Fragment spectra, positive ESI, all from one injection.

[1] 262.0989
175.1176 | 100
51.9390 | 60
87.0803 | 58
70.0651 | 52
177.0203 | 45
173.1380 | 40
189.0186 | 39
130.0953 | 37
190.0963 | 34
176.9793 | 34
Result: By mass alone: 70.0651 C4H8N+. Formula: undetermined. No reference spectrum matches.

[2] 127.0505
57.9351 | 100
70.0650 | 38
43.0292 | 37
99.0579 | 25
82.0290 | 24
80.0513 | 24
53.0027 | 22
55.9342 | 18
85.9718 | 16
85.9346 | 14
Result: Best ion formula, uncertain: C5H7N2O2+. Some main peaks are unassigned, so the spectrum may be mixed.

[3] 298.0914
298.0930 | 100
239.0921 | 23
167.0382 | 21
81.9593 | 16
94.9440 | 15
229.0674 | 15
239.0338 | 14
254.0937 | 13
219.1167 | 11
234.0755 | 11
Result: Losses from the precursor: CH2O2 + H2O to 234.0755. Formula: undetermined. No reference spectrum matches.

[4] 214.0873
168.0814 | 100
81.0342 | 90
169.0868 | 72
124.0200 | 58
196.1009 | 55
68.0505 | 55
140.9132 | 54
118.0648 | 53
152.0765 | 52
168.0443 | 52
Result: Losses from the precursor: CH2O2 to 168.0814, C2H6O to 168.0443. By mass alone: 118.0648 C8H8N+, 81.0342 C5H5O+, 68.0505 C4H6N+. Formula: undetermined. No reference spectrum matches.

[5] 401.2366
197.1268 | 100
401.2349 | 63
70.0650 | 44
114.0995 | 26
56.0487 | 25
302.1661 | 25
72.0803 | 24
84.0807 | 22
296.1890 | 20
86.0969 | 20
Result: By mass alone: 86.0969 C5H12N+, 84.0807 C5H10N+, 72.0803 C4H10N+, 70.0650 C4H8N+, 56.0487 C3H6N+. Formula: undetermined. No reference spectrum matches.

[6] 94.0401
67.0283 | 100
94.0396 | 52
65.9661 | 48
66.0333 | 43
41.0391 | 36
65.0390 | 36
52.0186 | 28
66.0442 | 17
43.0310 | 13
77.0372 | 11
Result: Best ion formula, uncertain: C4H4N3+.

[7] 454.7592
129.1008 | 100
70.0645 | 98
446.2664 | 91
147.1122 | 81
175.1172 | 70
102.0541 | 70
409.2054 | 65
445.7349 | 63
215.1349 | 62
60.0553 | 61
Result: By mass alone: 147.1122 C6H15N2O2+, 102.0541 C4H8NO2+, 70.0645 C4H8N+. Formula: undetermined. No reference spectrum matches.

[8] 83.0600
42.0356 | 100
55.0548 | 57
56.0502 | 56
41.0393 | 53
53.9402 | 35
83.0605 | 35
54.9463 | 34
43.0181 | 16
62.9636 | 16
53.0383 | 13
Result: Best ion formula, uncertain: C4H7N2+. This spectrum alone may not be enough to confirm it.

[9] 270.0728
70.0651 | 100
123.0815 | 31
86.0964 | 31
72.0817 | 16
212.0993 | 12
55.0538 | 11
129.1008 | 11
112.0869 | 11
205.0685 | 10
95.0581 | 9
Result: Candidate ion formulas, none certain: C10H12N3O6+ (score 0.56, explains 68%); C11H16N3OS2+ (score 0.35, explains 73%). Top candidate: [M+H]+ of C10H11N3O6. If C10H12N3O6+: peaks explained: 123.0815 C8H11O+, 70.0651 C4H8N+, 55.0538 C4H7+. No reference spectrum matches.

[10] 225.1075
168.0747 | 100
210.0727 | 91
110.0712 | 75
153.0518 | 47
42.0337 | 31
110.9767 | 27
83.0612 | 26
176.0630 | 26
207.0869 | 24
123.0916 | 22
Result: By mass alone: 83.0612 C4H7N2+, 42.0337 C2H4N+. Formula: undetermined. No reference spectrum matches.

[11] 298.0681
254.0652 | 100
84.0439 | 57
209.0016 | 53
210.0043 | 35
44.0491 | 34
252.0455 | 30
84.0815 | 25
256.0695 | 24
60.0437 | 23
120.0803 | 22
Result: By mass alone: 120.0803 C8H10N+, 84.0815 C5H10N+, 84.0439 C4H6NO+, 60.0437 C2H6NO+, 44.0491 C2H6N+. Formula: undetermined. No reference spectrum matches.

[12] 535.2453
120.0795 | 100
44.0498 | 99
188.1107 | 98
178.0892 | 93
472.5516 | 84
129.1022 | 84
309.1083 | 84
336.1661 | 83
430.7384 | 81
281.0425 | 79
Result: By mass alone: 44.0498 C2H6N+. Formula: undetermined. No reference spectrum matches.

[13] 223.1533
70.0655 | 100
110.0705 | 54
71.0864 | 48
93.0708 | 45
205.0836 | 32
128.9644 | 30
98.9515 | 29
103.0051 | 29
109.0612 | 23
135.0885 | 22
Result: By mass alone: 93.0708 C7H9+, 71.0864 C5H11+, 70.0655 C4H8N+. Formula: undetermined. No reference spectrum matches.

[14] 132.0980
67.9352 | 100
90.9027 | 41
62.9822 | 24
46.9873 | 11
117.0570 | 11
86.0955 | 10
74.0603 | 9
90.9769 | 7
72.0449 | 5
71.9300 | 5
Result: Formula: undetermined. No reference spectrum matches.

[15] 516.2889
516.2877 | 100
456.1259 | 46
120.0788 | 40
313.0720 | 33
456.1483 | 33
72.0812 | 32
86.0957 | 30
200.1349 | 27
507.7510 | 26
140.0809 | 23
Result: By mass alone: 86.0957 C5H12N+, 72.0812 C4H10N+. Formula: undetermined. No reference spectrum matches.

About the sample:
Source: Homo sapiens
MS platform: 6545 Q-TOF LC/MS
Data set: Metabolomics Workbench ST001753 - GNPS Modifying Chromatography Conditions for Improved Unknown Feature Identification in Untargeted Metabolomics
Keywords: GNPS
MassIVE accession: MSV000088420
